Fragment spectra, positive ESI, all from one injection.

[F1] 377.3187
strong (>30%): 157.102 [C12H13+] 159.117 [C12H15+] 377.319 [C28H41+ (precursor)]
medium (5-30%): 142.080 149.133 [C11H17+] 158.105 171.116 197.133 [C15H17+ loss of C13H24] 211.148 [C16H19+ loss of C12H22] 253.196 [C19H25+ loss of C9H16]
ID: Best ion formula, uncertain: C28H41+. Retention 430 s.

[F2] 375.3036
strong (>30%): 157.102 [C12H13+] 195.118 [C15H15+ loss of C13H24] 209.134 [C16H17+ loss of C12H22] 223.149 [C17H19+ loss of C11H20] 235.148 [C18H19+ loss of C10H20] 249.164 [C19H21+ loss of C9H18] 250.171 [C19H22+•] 251.179 [C19H23+ loss of C9H16] 375.304 [C28H39+ (precursor)]
medium (5-30%): 211.147
ID: Best ion formula, uncertain: C28H39+. This ion alone may not settle the call. Retention 478 s.

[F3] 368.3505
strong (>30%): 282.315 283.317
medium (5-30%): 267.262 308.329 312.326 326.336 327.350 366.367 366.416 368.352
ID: Best ion formula, uncertain: C23H46NO2+. A better scan would help confirm this. Retention 545 s.

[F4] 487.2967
strong (>30%): 263.046 [C13H12O4P+] 319.109 [C17H20O4P+ loss of C12H24] 375.171
medium (5-30%): 161.100 264.050 320.107 376.176 431.233
weak (<5%): 377.181 432.242
ID: Ion C29H44O4P+, likely [M+H]+ of C29H43O4P; structure open. A better scan would help confirm this. Retention 411 s.
Ranked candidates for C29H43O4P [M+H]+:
  0.17 CC(C)(C)c1cc2c(c(C(C)(C)C)c1)OP(=O)(O)Oc1c(cc(C(C)(C)C)cc1C(C)(C)C)C2
  0.83 none of these

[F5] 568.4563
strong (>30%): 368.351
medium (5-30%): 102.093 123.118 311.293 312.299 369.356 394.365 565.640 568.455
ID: Best ion formula, uncertain: C33H62NO6+. A better scan would help confirm this. Retention 443 s.

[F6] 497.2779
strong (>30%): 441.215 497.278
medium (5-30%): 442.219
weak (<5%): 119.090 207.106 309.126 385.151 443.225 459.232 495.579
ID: Composition C28H43NaO4P+; not identified further. This ion alone may not settle the call. Retention 424 s.

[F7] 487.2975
strong (>30%): 263.048 [C13H12O4P+] 319.110 [C17H20O4P+ loss of C12H24] 375.172 [C21H28O4P+ loss of C8H16]
medium (5-30%): 157.100 175.115 264.051 320.110 376.175 431.233
weak (<5%): 143.085
ID: [M+H]+ of C29H43O4P; best candidate, uncertain: CC(C)(C)c1cc2c(c(C(C)(C)C)c1)OP(=O)(O)Oc1c(cc(C(C)(C)C)cc1C(C)(C)C)C2. Retention 408 s.
Ranked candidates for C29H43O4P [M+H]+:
  0.56 CC(C)(C)c1cc2c(c(C(C)(C)C)c1)OP(=O)(O)Oc1c(cc(C(C)(C)C)cc1C(C)(C)C)C2
  0.44 none of these

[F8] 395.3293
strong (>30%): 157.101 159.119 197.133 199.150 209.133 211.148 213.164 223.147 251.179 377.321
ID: Composition C28H43O+; not identified further. Retention 489 s.

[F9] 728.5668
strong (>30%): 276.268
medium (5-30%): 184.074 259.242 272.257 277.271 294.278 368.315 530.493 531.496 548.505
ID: Composition C41H78NO9+; not identified further. A better scan would help confirm this. Retention 527 s.

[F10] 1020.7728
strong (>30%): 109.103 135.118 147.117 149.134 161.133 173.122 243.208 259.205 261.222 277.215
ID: Low-mass fragments fit 161.133 C12H17+, 149.134 C11H17+, 147.117 C11H15+, 135.118 C10H15+. Retention 549 s.

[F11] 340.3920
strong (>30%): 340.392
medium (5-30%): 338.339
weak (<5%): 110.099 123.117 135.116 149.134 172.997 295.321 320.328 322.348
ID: Low-mass fragments fit 123.117 C9H15+. Retention 557 s.

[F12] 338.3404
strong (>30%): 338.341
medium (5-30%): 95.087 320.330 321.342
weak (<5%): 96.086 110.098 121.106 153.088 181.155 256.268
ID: Composition C22H44NO+; not identified further. A better scan would help confirm this. Retention 545 s.

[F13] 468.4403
strong (>30%): 311.294 [C20H39O2+ loss of C9H19NO] 368.352 [C23H46NO2+ loss of C6H12O] 468.441 [C29H58NO3+ (precursor)]
medium (5-30%): 102.093 312.297 328.321 [C20H42NO2+ loss of C9H16O] 369.354
weak (<5%): 123.118 [C9H15+]
ID: Tentatively CCCCCCCCCCCCCCCCCC(=O)OCCN1C(C)(C)CC(O)CC1(C)C or a related isomer (C29H57NO3, [M+H]+). Likely class: Fatty Acyls. Retention 437 s.
Ranked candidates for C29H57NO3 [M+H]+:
  0.63 CCCCCCCCCCCCCCCCCC(=O)OCCN1C(C)(C)CC(O)CC1(C)C
  0.37 none of these

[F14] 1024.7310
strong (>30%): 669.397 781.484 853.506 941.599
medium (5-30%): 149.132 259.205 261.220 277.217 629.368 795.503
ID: Low-mass fragments fit 149.132 C11H17+. Retention 519 s.

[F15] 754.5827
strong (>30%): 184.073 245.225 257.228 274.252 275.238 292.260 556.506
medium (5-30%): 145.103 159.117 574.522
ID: Neutral losses: C6H12O6 to 574.522. Low-mass fragments fit 159.117 C12H15+. Retention 510 s.

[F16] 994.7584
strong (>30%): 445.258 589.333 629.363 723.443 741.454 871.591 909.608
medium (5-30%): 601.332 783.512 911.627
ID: No annotation. Retention 566 s.

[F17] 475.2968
strong (>30%): 251.047 [C12H12O4P+] 307.109 [C16H20O4P+ loss of C12H24] 363.171 [C20H28O4P+ loss of C8H16]
medium (5-30%): 252.050 308.113 364.175
ID: Ion C28H44O4P+, likely [M+H]+ of C28H43O4P; structure open. Likely class: Organic phosphoric acids and derivatives. Retention 424 s.
Ranked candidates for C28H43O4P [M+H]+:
  0.30 bis(2,4-ditert-butylphenyl) hydrogen phosphate, CC(C)(C)c1ccc(OP(=O)(O)Oc2ccc(C(C)(C)C)cc2C(C)(C)C)c(C(C)(C)C)c1
  0.07 bis(2,6-ditert-butylphenyl) hydrogen phosphate, CC(C)(C)c1cccc(C(C)(C)C)c1OP(=O)(O)Oc1c(C(C)(C)C)cccc1C(C)(C)C
  0.04 CC(C)(C)CC(C)(C)c1ccc(OP(=O)(O)Oc2ccc(C(C)(C)CC(C)(C)C)cc2)cc1
  0.03 bis(3,5-ditert-butylphenyl) hydrogen phosphate, CC(C)(C)c1cc(OP(=O)(O)Oc2cc(C(C)(C)C)cc(C(C)(C)C)c2)cc(C(C)(C)C)c1
  0.56 none of these

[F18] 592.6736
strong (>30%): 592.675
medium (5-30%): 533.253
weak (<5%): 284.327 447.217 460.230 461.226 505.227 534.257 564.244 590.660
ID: Best ion formula, uncertain: C41H86N+. A better scan would help confirm this. Retention 453 s.

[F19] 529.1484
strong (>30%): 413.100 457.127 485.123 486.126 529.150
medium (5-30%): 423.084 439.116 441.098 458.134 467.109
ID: Candidate ion formulas, none certain: C22H29N2O11S+ 0.13. Retention 415 s.

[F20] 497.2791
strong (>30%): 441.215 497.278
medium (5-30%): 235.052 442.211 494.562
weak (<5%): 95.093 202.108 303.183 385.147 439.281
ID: Composition C28H43NaO4P+; not identified further. This ion alone may not settle the call. Retention 425 s.

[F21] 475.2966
strong (>30%): 251.047 [C12H12O4P+] 307.109 363.171 [C20H28O4P+ loss of C8H16]
medium (5-30%): 252.051 308.112 364.175
ID: Ion C28H44O4P+, likely [M+H]+ of C28H43O4P; structure open. Likely class: Organic phosphoric acids and derivatives. Retention 423 s.
Ranked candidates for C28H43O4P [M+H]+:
  0.30 bis(2,4-ditert-butylphenyl) hydrogen phosphate, CC(C)(C)c1ccc(OP(=O)(O)Oc2ccc(C(C)(C)C)cc2C(C)(C)C)c(C(C)(C)C)c1
  0.07 bis(2,6-ditert-butylphenyl) hydrogen phosphate, CC(C)(C)c1cccc(C(C)(C)C)c1OP(=O)(O)Oc1c(C(C)(C)C)cccc1C(C)(C)C
  0.04 CC(C)(C)CC(C)(C)c1ccc(OP(=O)(O)Oc2ccc(C(C)(C)CC(C)(C)C)cc2)cc1
  0.03 bis(3,5-ditert-butylphenyl) hydrogen phosphate, CC(C)(C)c1cc(OP(=O)(O)Oc2cc(C(C)(C)C)cc(C(C)(C)C)c2)cc(C(C)(C)C)c1
  0.56 none of these

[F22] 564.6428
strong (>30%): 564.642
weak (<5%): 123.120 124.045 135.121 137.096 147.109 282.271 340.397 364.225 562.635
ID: Best ion formula, uncertain: C39H82N+. Retention 453 s.

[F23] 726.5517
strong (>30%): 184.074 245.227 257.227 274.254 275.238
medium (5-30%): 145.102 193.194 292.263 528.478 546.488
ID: Low-mass fragments fit 145.102 C11H13+. Retention 483 s.

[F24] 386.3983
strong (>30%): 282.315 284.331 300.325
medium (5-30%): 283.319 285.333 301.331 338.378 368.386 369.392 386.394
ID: Best ion formula, uncertain: C24H52NO2+. This ion alone may not settle the call. Retention 560 s.

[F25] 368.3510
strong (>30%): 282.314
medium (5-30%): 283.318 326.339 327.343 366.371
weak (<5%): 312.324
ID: Best ion formula, uncertain: C23H46NO2+. A better scan would help confirm this. Retention 542 s.

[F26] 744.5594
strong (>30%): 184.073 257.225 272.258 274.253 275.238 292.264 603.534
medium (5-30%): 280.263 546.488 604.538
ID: No annotation. Retention 473 s.

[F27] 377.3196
strong (>30%): 157.102 [C12H13+] 159.117 [C12H15+] 377.318 [C28H41+ (precursor)]
medium (5-30%): 107.087 121.101 [C9H13+] 149.143 160.118 171.117 [C13H15+] 209.134 [C16H17+ loss of C12H24] 250.174 [C19H22+•]
ID: Best ion formula, uncertain: C28H41+. Retention 451 s.

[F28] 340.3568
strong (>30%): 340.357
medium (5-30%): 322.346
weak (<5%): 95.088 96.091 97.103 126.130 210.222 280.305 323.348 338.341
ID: Best ion formula, uncertain: C22H46NO+. A better scan would help confirm this. Retention 562 s.

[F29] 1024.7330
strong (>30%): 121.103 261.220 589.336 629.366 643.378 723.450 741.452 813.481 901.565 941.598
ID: Not annotated. Retention 522 s.

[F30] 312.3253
strong (>30%): 312.326 [C20H42NO+ (precursor)]
medium (5-30%): 294.315 [C20H40N+ loss of H2O]
weak (<5%): 97.101 [C7H13+] 98.096 109.101 [C8H13+] 111.118 [C8H15+] 252.271 [C17H34N+ loss of C3H8O] 266.274 295.314 310.309
ID: Ion C20H42NO+, likely [M+H]+ of C20H41NO; structure open. Retention 535 s.

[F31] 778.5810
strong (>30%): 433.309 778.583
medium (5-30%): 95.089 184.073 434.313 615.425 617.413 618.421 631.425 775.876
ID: Composition C43H81NNaO9+; not identified further. This ion alone may not settle the call. Retention 558 s.

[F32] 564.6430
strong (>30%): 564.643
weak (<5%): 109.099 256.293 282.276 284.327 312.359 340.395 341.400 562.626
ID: Composition C39H82N+; not identified further. A better scan would help confirm this. Retention 484 s.

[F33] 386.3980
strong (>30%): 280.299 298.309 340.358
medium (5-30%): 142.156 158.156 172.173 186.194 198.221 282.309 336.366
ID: Best ion formula, uncertain: C24H52NO2+. Much of the strong signal is not assigned to this ion. Retention 539 s.

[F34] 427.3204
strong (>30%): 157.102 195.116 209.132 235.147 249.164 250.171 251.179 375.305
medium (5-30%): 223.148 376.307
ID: Best ion formula, uncertain: C28H43O3+. Retention 477 s.

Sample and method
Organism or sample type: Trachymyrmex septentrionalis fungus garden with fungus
Mass spectrometer: maXis
Study design: Fungus gardens of the ant Trachymyrmex septentrionalis colonized with the fungal strain JKS1884 were deconstructed into many sub-samples and extracted for metabolomics. The design maps chemistry across fungus garden pieces, with ants, blanks and standards as controls.
Strain: JKS1884
Extract: dichloromethane-methanol 2:1
Material: fungus garden
Method: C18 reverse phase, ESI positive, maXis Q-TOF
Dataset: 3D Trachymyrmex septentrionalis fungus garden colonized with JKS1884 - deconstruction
